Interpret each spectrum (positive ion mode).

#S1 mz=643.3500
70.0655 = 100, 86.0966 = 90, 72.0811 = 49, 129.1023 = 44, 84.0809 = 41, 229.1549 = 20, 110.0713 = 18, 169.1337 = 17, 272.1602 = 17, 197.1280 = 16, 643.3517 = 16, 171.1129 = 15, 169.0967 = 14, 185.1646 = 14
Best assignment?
Low-mass fragments fit 86.0966 C5H12N+, 72.0811 C4H10N+, 70.0655 C4H8N+. Retention time: 154 s.

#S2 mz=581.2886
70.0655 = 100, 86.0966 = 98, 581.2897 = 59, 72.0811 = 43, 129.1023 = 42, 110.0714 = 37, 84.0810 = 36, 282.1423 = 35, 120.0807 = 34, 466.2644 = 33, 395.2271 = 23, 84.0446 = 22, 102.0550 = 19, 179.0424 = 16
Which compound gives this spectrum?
Ion formula probably C24H42N6NaO9+. This ion alone may not settle the call. (p = 0.73). Retention time: 157 s.

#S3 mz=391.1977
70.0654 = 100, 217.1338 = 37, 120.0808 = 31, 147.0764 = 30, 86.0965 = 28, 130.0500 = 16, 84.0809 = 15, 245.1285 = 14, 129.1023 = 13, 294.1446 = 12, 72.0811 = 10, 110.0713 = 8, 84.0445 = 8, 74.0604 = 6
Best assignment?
[M+H]+ of C19H26N4O5; probably Pro-Phe-Gln, NC(=O)CCC(NC(=O)C(Cc1ccccc1)NC(=O)C1CCCN1)C(=O)O or a near isomer. (p = 0.76). Retention time: 165 s.
Possible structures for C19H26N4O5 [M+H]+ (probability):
- Pro-Phe-Gln, NC(=O)CCC(NC(=O)C(Cc1ccccc1)NC(=O)C1CCCN1)C(=O)O (0.76)
- none of these (0.24)

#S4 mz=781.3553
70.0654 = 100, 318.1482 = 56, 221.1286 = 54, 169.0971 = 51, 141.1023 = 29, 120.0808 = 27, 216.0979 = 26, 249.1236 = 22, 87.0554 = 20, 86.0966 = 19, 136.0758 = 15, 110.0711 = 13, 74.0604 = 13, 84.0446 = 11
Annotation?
Ion C34H53N8O11S+, likely [M+H]+ of C34H52N8O11S; structure open. (p = 0.84). Retention time: 166 s.

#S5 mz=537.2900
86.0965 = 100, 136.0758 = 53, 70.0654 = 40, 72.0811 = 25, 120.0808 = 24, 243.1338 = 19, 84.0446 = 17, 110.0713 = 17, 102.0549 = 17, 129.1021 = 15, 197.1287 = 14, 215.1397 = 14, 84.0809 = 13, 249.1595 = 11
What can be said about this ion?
Ion C26H41N4O8+, likely [M+H]+ of C26H40N4O8; structure open. (p = 0.79). Retention time: 180 s.

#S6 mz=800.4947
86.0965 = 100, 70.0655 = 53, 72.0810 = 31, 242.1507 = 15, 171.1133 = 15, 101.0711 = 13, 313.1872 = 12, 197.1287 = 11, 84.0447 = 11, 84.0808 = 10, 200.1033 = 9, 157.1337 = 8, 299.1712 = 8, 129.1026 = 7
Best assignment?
Low-mass fragments fit 86.0965 C5H12N+, 72.0810 C4H10N+, 70.0655 C4H8N+. Retention time: 186 s.

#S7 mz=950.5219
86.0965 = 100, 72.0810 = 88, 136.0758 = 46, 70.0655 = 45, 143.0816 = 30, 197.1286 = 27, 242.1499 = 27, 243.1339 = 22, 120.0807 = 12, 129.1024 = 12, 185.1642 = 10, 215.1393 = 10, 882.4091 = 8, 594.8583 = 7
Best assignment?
Low-mass fragments fit 136.0758 C8H10NO+, 86.0965 C5H12N+, 72.0810 C4H10N+. Retention time: 209 s.

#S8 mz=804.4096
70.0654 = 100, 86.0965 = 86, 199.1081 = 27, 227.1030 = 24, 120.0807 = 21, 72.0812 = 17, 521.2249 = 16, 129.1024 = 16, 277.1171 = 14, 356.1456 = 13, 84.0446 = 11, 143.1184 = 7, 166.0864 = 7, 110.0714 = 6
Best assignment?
Fragment formulas: 227.1030 C10H15N2O4+, 199.1081 C9H15N2O3+, 86.0965 C5H12N+, 70.0654 C4H8N+. Ion formula probably C38H58N7O12+. (p = 0.74). Retention time: 211 s.

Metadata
Species: Mus musculus
Mass spectrometer: Q Exactive
Study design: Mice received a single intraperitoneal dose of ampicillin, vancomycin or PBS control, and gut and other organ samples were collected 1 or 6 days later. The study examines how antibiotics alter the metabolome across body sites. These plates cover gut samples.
This injection: material: duodenum; method: reverse phase C18, positive ESI, Q Exactive; extract: methanol-water (1:1)
Data set: ABX 3D Mouse Plates 1-16
